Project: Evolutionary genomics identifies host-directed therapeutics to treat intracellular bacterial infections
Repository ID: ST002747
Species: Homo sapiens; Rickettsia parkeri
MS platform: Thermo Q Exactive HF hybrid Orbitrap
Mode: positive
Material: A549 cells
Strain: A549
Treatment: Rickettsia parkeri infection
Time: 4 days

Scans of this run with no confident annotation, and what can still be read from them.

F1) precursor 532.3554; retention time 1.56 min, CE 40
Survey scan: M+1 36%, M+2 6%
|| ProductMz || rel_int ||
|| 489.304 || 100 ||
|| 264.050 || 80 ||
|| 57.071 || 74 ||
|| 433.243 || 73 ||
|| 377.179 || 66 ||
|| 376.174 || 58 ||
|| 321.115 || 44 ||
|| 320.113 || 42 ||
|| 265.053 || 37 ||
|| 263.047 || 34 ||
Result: No annotation.

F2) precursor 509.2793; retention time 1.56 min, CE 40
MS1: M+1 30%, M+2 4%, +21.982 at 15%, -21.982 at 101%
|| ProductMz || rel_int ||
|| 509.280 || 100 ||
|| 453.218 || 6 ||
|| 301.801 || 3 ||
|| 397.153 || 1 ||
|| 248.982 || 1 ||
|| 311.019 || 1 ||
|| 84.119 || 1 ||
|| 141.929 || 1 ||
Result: Tentative composition C29H43NaO4P+.

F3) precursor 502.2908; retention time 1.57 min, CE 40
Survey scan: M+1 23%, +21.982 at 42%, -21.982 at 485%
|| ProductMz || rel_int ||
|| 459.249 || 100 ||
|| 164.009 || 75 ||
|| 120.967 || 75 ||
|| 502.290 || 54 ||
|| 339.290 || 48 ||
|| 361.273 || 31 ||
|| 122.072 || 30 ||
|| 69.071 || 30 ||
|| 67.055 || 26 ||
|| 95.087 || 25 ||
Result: Losses from the precursor: C2H8NO4P to 361.273. By mass alone: 122.072 C6H8N3+, 95.087 C7H11+.

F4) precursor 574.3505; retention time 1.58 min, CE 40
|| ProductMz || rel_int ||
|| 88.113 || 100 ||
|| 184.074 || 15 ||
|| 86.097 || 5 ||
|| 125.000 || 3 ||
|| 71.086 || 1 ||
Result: Tentative formulas, best first: C29H53NO8P+, score 0.84; C34H49NNaO5+, score 0.11. Top candidate: [M+H]+ of C29H52NO8P. Assuming C29H53NO8P+: main product ions: 184.074 C5H15NO4P+, 88.113 C5H14N+, 86.097 C5H12N+. The spectrum may be mixed.

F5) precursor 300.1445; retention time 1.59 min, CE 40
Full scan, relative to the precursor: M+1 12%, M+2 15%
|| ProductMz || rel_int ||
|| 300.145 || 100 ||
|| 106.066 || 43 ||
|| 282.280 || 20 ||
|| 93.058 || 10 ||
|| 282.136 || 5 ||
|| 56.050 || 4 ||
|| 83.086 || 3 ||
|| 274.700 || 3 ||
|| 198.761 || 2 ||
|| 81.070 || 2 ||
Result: Losses from the precursor: H2O to 282.136. By mass alone: 106.066 C7H8N+, 83.086 C6H11+, 81.070 C6H9+.

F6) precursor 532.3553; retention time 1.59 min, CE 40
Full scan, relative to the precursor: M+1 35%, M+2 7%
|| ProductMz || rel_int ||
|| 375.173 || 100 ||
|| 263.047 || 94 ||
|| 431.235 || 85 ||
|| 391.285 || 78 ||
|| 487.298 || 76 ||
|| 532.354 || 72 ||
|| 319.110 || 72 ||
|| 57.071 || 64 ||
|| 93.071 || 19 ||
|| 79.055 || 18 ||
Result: By mass alone: 93.071 C7H9+, 79.055 C6H7+.

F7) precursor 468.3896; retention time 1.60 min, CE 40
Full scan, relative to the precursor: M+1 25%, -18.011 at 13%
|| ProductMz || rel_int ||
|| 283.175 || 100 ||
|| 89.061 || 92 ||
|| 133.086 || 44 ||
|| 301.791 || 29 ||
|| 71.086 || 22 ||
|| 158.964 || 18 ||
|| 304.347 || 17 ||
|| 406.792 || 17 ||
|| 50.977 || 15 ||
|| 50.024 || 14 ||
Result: Ion formula C24H54NO7+; adduct and structure open. A better scan would help confirm this.

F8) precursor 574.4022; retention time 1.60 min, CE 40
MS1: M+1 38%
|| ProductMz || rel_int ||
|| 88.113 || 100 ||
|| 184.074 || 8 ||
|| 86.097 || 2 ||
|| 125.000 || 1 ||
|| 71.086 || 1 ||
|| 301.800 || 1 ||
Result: Tentative formulas, best first: C34H57NO4P+, score 0.52. Assuming C34H57NO4P+: peaks explained: 184.074 C5H15NO4P+, 88.113 C5H14N+.
